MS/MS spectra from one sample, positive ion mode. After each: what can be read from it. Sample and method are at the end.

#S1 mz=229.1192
147.0663	100	C7H7N4+
188.1055	75	C10H12N4+•
165.9624	55
121.9728	53
188.0931	48	C9H10N5+
106.0401	46	C5H4N3+
187.0976	41	C10H11N4+
118.9494	30
229.1196	29	C11H13N6+ precursor
149.0820	24	C7H9N4+
119.9751	24
163.9651	21
120.9652	19
120.9756	17
147.9521	17
148.0871	16	C8H10N3+
95.0608	14	C5H7N2+
110.0716	12	C5H8N3+
122.0715	12	C6H8N3+
119.9573	12
163.0977	11	C8H11N4+
130.9665	11
120.0557	11	C6H6N3+
161.0822	11	C8H9N4+
116.9519	10
117.9599	10
95.0860	9	C7H11+
81.0454	9	C4H5N2+
188.9786	9
190.1089	9
136.9599	9
83.0609	9	C4H7N2+
148.0695	9
164.9657	8
118.9677	8
175.0975	8	C9H11N4+
What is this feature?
Tentative composition C11H13N6+. This spectrum alone may not be enough to confirm it. Estimated probability 0.68. RT = 7.9 min

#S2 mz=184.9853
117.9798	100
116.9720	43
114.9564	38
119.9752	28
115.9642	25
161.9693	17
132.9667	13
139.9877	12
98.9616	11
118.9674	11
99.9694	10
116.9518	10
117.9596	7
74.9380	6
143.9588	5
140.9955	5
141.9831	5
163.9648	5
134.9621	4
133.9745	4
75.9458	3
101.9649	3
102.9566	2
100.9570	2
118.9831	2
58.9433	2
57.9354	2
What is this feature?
Reads as inorganic or metal-containing ion. Estimated probability 0.80. RT = 7.9 min

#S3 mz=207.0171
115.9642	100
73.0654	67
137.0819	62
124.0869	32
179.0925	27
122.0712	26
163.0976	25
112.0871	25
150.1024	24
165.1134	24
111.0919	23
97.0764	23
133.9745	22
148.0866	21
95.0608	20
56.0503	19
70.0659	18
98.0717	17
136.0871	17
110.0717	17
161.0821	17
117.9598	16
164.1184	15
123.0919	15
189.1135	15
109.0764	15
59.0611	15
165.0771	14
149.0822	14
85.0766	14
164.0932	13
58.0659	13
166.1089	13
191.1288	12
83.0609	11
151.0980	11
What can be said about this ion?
Fragments with one fitting formula: 95.0608 C5H7N2+, 83.0609 C4H7N2+. RT = 7.9 min

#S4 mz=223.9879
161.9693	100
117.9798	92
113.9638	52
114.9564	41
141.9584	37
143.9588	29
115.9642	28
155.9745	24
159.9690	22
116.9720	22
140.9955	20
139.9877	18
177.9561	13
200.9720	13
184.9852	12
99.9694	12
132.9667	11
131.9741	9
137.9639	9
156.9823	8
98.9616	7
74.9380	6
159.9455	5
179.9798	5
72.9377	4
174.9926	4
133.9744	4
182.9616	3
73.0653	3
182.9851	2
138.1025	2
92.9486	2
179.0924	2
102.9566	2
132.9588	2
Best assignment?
Reads as inorganic or metal-containing ion. Estimated probability 0.80. RT = 8.0 min

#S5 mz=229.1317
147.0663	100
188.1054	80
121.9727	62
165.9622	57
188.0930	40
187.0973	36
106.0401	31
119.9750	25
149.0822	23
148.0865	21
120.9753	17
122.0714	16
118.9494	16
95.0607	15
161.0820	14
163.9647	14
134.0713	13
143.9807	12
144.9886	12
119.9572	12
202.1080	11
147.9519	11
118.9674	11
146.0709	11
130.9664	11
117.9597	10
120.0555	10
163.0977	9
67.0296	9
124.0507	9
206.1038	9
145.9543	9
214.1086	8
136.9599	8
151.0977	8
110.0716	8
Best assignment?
Fragments with one fitting formula: 163.0977 C8H11N4+, 161.0820 C8H9N4+, 110.0716 C5H8N3+, 95.0607 C5H7N2+, 67.0296 C3H3N2+. RT = 8.0 min

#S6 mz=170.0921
100.1124	100
83.0608	98	C4H7N2+
124.0869	93	C6H10N3+
111.0919	88	C6H11N2+
59.0611	52	C2H7N2+
97.0765	35	C5H9N2+
56.0502	33	C3H6N+
126.1027	30	C6H12N3+
112.0871	28	C5H10N3+
89.0713	25	C3H9N2O+
72.0814	23	C4H10N+
152.1178	22
85.0765	22	C4H9N2+
99.0921	21	C5H11N2+
154.1338	20
127.0978	19
125.0709	19	C6H9N2O+
128.1182	18
70.0658	18	C4H8N+
110.0716	17	C5H8N3+
98.0717	17	C4H8N3+
84.0812	14	C5H10N+
111.0553	14	C5H7N2O+
58.0658	13	C3H8N+
86.0605	13	C4H8NO+
72.0450	12	C3H6NO+
112.0954	12
114.1028	12	C5H12N3+
125.1071	12
87.0558	11	C3H7N2O+
68.0501	10	C4H6N+
170.0922	10	C7H12N3O2+ precursor
153.1021	10
113.1075	10
87.0921	10	C4H11N2+
84.0449	10	C4H6NO+
What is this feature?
Ion C7H12N3O2+, likely [M+H]+ of C7H11N3O2; structure open. Estimated probability 0.79. RT = 8.0 min.
Chance of each structure: 1-Methyl-L-histidine, Cn1cnc(CC(N)C(=O)O)c1 as [M+H]+, p=0.06; 3-methylhistidine, C[n+]1c[nH]cc1CC(N)C(=O)O as [M+H]+, p=0.06; 2-(1H-imidazol-5-ylmethylamino)propanoic acid, CC(NCc1cnc[nH]1)C(=O)O as [M+H]+, p=0.04; not listed, p=0.84

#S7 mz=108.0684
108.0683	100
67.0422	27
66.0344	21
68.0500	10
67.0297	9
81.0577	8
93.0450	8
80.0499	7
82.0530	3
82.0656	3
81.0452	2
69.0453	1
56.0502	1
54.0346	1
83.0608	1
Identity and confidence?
Precursor loses HCN to 81.0577. Fragments with one fitting formula: 93.0450 C5H5N2+, 81.0452 C4H5N2+, 80.0499 C5H6N+, 68.0500 C4H6N+, 67.0297 C3H3N2+, 66.0344 C4H4N+. RT = 8.0 min

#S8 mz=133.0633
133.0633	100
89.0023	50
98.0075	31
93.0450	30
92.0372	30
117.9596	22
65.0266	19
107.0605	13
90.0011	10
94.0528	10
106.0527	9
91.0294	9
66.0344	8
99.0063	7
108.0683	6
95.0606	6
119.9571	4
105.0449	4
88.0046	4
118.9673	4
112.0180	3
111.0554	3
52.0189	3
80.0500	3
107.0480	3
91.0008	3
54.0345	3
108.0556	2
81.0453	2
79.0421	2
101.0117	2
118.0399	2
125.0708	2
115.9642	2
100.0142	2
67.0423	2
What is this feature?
Precursor loses HCN to 106.0527. Fragments with one fitting formula: 105.0449 C6H5N2+, 93.0450 C5H5N2+, 91.0294 C5H3N2+, 80.0500 C5H6N+, 66.0344 C4H4N+. RT = 8.0 min

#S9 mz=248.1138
161.0818	100	C8H9N4+
179.0925	71	C8H11N4O+
137.0820	66	C6H9N4+
220.1188	29	C10H14N5O+
162.0851	15
165.0769	14	C7H9N4O+
95.0607	12	C5H7N2+
180.0959	11
202.1082	9	C10H12N5+
205.1192	8
124.0868	8	C6H10N3+
120.0556	8	C6H6N3+
136.0868	7	C7H10N3+
207.0879	7	C9H11N4O2+
163.0972	6	C8H11N4+
97.0764	6	C5H9N2+
204.1246	6	C10H14N5+
150.1023	6	C8H12N3+
111.0919	5	C6H11N2+
109.0763	5	C6H9N2+
56.0502	5	C3H6N+
182.8159	5
138.1022	5	C7H12N3+
242.8919	5
241.0694	4
107.0606	4	C6H7N2+
89.0346	4	C2H5N2O2+
117.9114	4
122.0712	4	C6H8N3+
207.9763	4
77.0787	4
71.0652	4
50.9046	3
Which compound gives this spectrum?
Tentative composition C11H14N5O2+. Estimated probability 0.61. RT = 8.0 min

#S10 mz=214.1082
174.0899	100	C9H10N4+•
173.0819	75	C9H9N4+
214.1082	53	C11H12N5+ precursor
132.0555	50	C7H6N3+
134.0711	46	C7H8N3+
175.0982	35	C9H11N4+
133.0633	34	C7H7N3+•
151.9409	31
149.9402	23
174.0782	21	C8H8N5+
133.9303	20
136.0870	18	C7H10N3+
187.0977	18	C10H11N4+
122.0713	17	C6H8N3+
131.9296	16
97.0763	14	C5H9N2+
192.0190	14
148.0866	13	C8H10N3+
91.0295	12	C5H3N2+
107.0606	11	C6H7N2+
188.0929	11	C9H10N5+
93.0451	11	C5H5N2+
146.0712	11	C8H8N3+
188.1053	10	C10H12N4+•
81.0452	9	C4H5N2+
176.1055	9
161.0818	9	C8H9N4+
121.0634	8
147.0664	8	C7H7N4+
92.0373	8
174.9565	7
189.1134	7
200.0932	7	C10H10N5+
109.0762	7	C6H9N2+
108.0558	6	C5H6N3+
54.0345	6	C3H4N+
Which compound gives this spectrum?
Ion formula C11H12N5+; adduct and structure open. This scan alone may not settle the call. Estimated probability 0.94. RT = 8.0 min

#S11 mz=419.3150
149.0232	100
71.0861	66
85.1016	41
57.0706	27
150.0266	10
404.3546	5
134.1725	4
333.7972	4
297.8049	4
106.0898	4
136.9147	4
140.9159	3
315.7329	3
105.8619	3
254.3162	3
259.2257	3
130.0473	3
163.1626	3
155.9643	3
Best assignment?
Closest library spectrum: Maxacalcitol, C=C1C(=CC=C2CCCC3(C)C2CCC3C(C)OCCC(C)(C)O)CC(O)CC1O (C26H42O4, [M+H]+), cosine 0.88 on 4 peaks; too weak to name it. Tentative formulas, best first: C26H43O4+ (41% of fragment height). If right, neutral C26H42O4, [M+H]+. Under C26H43O4+: main product ions: 149.0232 C8H5O3+, 85.1016 C6H13+, 71.0861 C5H11+, 57.0706 C4H9+. RT = 8.1 min

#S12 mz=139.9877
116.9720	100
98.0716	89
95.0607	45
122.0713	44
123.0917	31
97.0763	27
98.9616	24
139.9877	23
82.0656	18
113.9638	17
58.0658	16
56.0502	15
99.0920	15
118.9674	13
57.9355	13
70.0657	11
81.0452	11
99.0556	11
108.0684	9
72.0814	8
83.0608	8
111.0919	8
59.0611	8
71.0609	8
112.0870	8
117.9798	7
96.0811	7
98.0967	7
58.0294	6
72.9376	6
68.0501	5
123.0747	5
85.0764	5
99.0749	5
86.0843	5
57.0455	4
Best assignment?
Reads as inorganic or metal-containing ion. This scan alone may not settle the call. Estimated probability 0.78. RT = 8.1 min

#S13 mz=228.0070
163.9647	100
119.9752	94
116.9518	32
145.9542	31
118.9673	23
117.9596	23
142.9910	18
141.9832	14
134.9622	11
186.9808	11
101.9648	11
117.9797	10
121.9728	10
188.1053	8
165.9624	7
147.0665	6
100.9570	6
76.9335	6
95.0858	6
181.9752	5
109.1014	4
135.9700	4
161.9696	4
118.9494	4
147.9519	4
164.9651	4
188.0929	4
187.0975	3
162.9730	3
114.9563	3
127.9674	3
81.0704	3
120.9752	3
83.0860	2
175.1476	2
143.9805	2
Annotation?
Reads as inorganic or metal-containing ion. Estimated probability 0.80. RT = 8.2 min

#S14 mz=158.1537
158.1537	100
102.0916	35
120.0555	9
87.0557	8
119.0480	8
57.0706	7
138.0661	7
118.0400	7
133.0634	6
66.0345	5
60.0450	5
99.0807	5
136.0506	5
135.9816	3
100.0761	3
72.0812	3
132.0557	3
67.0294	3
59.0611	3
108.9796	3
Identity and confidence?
Ion C9H20NO+, likely [M+H]+ of C9H19NO; structure open. RT = 8.2 min

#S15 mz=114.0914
114.0915	100	C6H12NO+ precursor
70.0657	24	C4H8N+
72.0814	24	C4H10N+
97.0765	12
96.0811	11	C6H10N+
73.0766	11
83.0609	9
56.0502	8	C3H6N+
79.0547	5	C6H7+
58.0658	5	C3H8N+
55.0549	4	C4H7+
59.0610	3
69.0704	3	C5H9+
98.0968	3
71.0609	3
90.0010	3
98.0604	3	C5H8NO+
68.0501	3	C4H6N+
91.0009	3
69.0452	2
67.0296	2
87.9218	2
97.0650	2	C6H9O+
95.0605	2
74.0971	2
74.0607	2	C3H8NO+
98.0072	2
99.0065	2
59.0372	2
54.0345	2	C3H4N+
67.0628	2
53.0452	2
56.0280	1
53.0439	1
Best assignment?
Ion C6H12NO+, likely [M+H]+ of C6H11NO; structure open. Estimated probability 0.75. RT = 8.2 min.
Chance of each structure for C6H11NO [M+H]+: Caprolactam, OC1=NCCCCC1, p=0.32; 3-iminohexan-2-one, CCCC(=N)C(C)=O, p=0.04; not listed, p=0.64

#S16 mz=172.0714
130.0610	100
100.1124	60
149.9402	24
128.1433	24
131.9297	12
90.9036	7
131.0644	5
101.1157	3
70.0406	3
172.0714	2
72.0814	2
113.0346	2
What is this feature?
Ion C6H10N3O3+, likely [M+H]+ of C6H9N3O3; structure open. Much of the strong signal is not assigned to this ion. RT = 8.2 min

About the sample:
MS platform: Q Exactive
Sample metadata: run type: blank
Title: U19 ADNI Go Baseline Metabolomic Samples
Tags: plasma
Accession: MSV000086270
